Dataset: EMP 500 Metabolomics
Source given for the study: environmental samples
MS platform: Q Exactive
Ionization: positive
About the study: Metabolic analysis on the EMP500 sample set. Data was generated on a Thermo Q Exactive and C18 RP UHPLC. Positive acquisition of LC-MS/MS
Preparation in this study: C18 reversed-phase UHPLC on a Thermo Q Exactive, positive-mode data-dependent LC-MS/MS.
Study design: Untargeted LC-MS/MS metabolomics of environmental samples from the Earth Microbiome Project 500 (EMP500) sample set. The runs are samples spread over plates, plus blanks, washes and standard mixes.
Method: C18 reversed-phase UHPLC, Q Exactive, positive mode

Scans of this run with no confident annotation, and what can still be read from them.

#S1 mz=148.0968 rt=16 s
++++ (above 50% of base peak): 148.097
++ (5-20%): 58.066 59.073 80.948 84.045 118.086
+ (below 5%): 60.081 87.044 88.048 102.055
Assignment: The ion is C6H14NO3+. (p = 1.00).
Peak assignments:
- 148.097 C6H14NO3+ (precursor)
- 118.086 C5H12NO2+ (loss of CH2O)
- 102.055 C4H8NO2+ (loss of C2H6O)
- 87.044 C4H7O2+ (loss of C2H7NO)
- 84.045 C4H6NO+ (loss of C2H8O2)
- 60.081 C3H10N+ (loss of C3H4O3)
- 58.066 C3H8N+ (loss of C3H6O3)

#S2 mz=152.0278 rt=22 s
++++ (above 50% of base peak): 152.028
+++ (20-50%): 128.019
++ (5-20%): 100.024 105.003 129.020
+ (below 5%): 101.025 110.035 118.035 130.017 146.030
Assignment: No confident formula. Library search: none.

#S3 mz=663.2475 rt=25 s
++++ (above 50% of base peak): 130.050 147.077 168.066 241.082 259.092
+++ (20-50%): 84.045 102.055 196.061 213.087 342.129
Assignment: Ion C25H39N6O15+, likely [M+H]+ of C25H38N6O15; structure open. Class: Carboxylic acids and derivatives. (p = 0.71).
Peak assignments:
- 342.129 C14H20N3O7+
- 259.092 C10H15N2O6+
- 241.082 C10H13N2O5+
- 213.087 C9H13N2O4+
- 196.061 C9H10NO4+
- 168.066 C8H10NO3+
- 147.077 C5H11N2O3+
- 130.050 C5H8NO3+
- 102.055 C4H8NO2+
- 84.045 C4H6NO+

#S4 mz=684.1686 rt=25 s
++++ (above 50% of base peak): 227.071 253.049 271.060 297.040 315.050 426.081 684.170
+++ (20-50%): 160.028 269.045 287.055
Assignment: Formula candidates: C29H35NO16P+, score 0.18. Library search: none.

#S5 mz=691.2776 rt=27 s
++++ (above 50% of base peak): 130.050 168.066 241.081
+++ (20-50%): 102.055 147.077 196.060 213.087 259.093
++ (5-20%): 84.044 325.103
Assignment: Ion C27H43N6O15+, likely [M+H]+ of C27H42N6O15; structure open. Class: Carboxylic acids and derivatives. (p = 0.75).
Peak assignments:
- 325.103 C14H17N2O7+
- 259.093 C10H15N2O6+
- 241.081 C10H13N2O5+
- 213.087 C9H13N2O4+
- 196.060 C9H10NO4+
- 168.066 C8H10NO3+
- 147.077 C5H11N2O3+
- 130.050 C5H8NO3+
- 102.055 C4H8NO2+
- 84.044 C4H6NO+

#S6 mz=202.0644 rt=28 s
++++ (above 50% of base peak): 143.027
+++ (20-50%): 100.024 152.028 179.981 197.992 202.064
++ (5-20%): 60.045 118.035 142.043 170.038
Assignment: Best ion formula, uncertain: C7H12N3O2S+. (p = 0.76).
Peak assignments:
- 202.064 C7H12N3O2S+ (precursor)
- 170.038 C6H8N3OS+ (loss of CH4O)
- 152.028 C6H6N3S+ (loss of CH6O2)
- 143.027 C5H7N2OS+ (loss of C2H5NO)
- 142.043 C5H8N3S+ (loss of C2H4O2)
- 60.045 C2H6NO+

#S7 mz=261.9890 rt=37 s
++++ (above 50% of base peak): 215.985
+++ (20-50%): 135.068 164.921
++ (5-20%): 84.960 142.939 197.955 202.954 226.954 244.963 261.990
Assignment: Reads as inorganic or metal-containing ion. (p = 0.80)

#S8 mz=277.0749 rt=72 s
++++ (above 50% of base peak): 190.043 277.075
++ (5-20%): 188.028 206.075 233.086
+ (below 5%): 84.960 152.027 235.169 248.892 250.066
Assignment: Ion C12H13N4O2S+, likely [M+H]+ of C12H12N4O2S; structure open. (p = 0.82).
Peak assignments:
- 277.075 C12H13N4O2S+ (precursor)
- 233.086 C11H13N4S+ (loss of CO2)
- 206.075 C10H12N3S+ (loss of C2HNO2)
- 190.043 C9H8N3S+ (loss of C3H5NO2)
- 188.028 C9H6N3S+ (loss of C3H7NO2)
- 152.027 C6H6N3S+
Structure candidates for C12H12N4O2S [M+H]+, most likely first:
- O=C1OCC2CN(c3ncnc4sccc34)CCN12 0.40
- none of these 0.60
